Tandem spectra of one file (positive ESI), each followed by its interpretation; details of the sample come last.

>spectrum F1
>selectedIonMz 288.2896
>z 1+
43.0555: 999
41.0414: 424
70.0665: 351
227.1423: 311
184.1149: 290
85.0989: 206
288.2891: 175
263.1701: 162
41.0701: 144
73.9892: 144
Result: Ion formula C17H38NO2+; adduct and structure open. Some main peaks are unassigned, so the spectrum may be mixed. Retention time: 7.8 min.

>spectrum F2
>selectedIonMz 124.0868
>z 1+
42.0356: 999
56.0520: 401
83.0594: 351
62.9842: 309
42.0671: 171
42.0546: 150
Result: Ion formula C6H10N3+; adduct and structure open. This scan alone may not settle the call. Some main peaks are unassigned, so the spectrum may be mixed. Retention time: 7.8 min.

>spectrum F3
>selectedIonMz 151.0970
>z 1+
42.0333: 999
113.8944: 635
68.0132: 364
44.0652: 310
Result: Ion formula probably C6H15O4+. Some main peaks are unassigned, so the spectrum may be mixed. Retention time: 8.1 min.

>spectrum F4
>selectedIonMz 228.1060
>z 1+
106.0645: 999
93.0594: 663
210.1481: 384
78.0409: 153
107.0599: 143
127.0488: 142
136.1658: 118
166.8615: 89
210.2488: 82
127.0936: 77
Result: Ion formula C11H18NO2S+; adduct and structure open. This scan alone may not settle the call. Retention time: 8.1 min.

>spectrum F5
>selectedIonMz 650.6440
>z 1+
264.2678: 999 [C18H34N+]
417.3106: 128
614.6224: 110 [C42H80NO+ (2 H2O lost)]
614.6990: 91
632.6309: 79 [C42H82NO2+ (H2O lost)]
633.6068: 75
439.3164: 68
625.3618: 60
252.2545: 54
265.2456: 46
Result: C42H84NO3+; most likely C42H83NO3 as [M+H]+. No structure assigned. Retention time: 8.3 min.

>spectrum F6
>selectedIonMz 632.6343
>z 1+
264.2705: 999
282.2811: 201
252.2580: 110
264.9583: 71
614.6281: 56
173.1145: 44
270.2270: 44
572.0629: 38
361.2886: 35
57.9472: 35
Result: Ion formula probably C42H82NO2+. Retention time: 8.4 min.

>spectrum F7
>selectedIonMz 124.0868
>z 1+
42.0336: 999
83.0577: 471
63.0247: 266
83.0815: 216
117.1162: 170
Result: Ion formula C6H10N3+; adduct and structure open. Some main peaks are unassigned, so the spectrum may be mixed. Retention time: 8.4 min.

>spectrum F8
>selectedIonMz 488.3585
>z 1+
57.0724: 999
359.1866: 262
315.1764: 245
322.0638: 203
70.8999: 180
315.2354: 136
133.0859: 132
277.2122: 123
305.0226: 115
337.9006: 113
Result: C26H50NO7+; most likely C26H46O7 as [M+NH4]+. No structure assigned. Some main peaks are unassigned, so the spectrum may be mixed. Retention time: 8.5 min.

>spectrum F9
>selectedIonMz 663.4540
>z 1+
551.3276: 999 [C34H48O4P+ (C8H16 lost)]
495.2635: 990 [C30H40O4P+ (C12H24 lost)]
607.3882: 355 [C38H56O4P+ (C4H8 lost)]
439.2009: 251 [C26H32O4P+]
663.4495: 153 [C42H64O4P+ precursor]
57.0710: 97
425.3426: 72
608.2240: 53
327.0813: 52
495.4250: 48
Result: [M+H]+ of C42H63O4P; a weak lead is Tris(2,4-di-tert-butylphenyl)phosphate, CC(C)(C)c1ccc(OP(=O)(Oc2ccc(C(C)(C)C)cc2C(C)(C)C)Oc2ccc(C(C)(C)C)cc2C(C)(C)C)c(C(C)(C)C)c1 or something close to it. This scan alone may not settle the call. Retention time: 8.6 min.
Candidates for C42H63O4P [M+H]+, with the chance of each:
29% Tris(2,4-di-tert-butylphenyl)phosphate, CC(C)(C)c1ccc(OP(=O)(Oc2ccc(C(C)(C)C)cc2C(C)(C)C)Oc2ccc(C(C)(C)C)cc2C(C)(C)C)c(C(C)(C)C)c1
71% none of these

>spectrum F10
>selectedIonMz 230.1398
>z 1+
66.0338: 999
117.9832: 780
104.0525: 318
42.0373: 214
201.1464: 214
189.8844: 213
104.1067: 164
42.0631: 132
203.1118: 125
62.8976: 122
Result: Unassigned. Retention time: 8.8 min.

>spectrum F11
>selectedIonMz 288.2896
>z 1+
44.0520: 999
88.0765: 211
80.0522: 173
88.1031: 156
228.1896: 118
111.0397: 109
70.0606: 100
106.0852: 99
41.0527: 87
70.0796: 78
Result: Ion formula probably C17H38NO2+. Some main peaks are unassigned, so the spectrum may be mixed. Retention time: 8.9 min.

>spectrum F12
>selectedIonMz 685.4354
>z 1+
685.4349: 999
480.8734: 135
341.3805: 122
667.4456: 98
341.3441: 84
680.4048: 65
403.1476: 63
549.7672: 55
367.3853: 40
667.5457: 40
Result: Ion formula C42H63NaO4P+; adduct and structure open. This ion alone may not settle the call. Retention time: 9.0 min.

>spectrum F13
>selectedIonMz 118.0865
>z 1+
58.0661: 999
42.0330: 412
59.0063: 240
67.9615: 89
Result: Ion formula C5H12NO2+; adduct and structure open. Retention time: 9.2 min.

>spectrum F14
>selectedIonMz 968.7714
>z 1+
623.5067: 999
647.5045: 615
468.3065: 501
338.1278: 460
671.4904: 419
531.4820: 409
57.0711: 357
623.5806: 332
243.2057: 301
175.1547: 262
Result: Ion formula C63H102NO6+; adduct and structure open. Retention time: 9.3 min.

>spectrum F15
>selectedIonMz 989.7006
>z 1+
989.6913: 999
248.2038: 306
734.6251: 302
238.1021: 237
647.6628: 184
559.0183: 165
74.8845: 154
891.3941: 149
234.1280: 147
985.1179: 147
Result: Ion formula C63H98KO6+; adduct and structure open. This ion alone may not settle the call. Some main peaks are unassigned, so the spectrum may be mixed. Retention time: 9.3 min.

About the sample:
Organism or sample type: Rattus norvegicus
Run details: group: pooled sample per diet group; material: plasma; method: lipidomics CSH MS/MS positive; treatment: whole grain + resistant starch
Data set: Metabolomics Workbench ST000343 - GNPS - Modification of metabolites by gut microbiota in response to diet
Keywords: Metabolomics Workbench, ST000343, Case-Control (3 groups)
Repository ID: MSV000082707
